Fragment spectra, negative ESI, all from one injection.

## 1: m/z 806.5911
above 40% of base peak: m/z 732.5521 [C40H79NO8P- (loss of C3H6O2)]
10-40%: m/z 89.0218 165.9408 255.2307 [C16H31O2-] 466.0732 543.9462 642.1213 733.5510 806.5923 [precursor]
below 10%: m/z 141.0184 [C6H5O4-] 614.2871 620.1339 702.8548 732.6069
Identity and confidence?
A weak lead: PC 33:0, C41H82NO8P, [M+CH3COO]-. Estimated probability 0.68. The spectrum may be mixed. RT = 10.4 min Energy setting: 20.

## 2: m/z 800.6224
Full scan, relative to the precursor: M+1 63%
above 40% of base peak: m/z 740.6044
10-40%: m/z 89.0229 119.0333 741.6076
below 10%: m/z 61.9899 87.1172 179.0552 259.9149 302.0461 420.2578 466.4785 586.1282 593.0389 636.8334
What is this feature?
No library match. Formula: undetermined. Precursor loses C2H4O2 to 740.6044. RT = 10.6 min Energy setting: 20.

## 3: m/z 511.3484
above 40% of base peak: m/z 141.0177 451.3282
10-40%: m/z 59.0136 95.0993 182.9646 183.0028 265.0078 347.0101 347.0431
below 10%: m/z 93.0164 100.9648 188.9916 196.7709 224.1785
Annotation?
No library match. Formula: undetermined. Precursor loses C2H4O2 to 451.3282. RT = 10.4 min Energy setting: 20.

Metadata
Species named by the depositors: Mesocricetus auratus
Instrument: Agilent 6545 QTOF
Sample metadata: material: Brain; chromatography: Reversed phase; Agilent InfinityLab Poroshell 120 EC-C18 (100 x 3mm,2.7um)
Project: Advanced Lipidomics Using UHPLC-ESI-QTOF-MS/MS Reveals Novel Lipids in Hibernating Syrian Hamsters
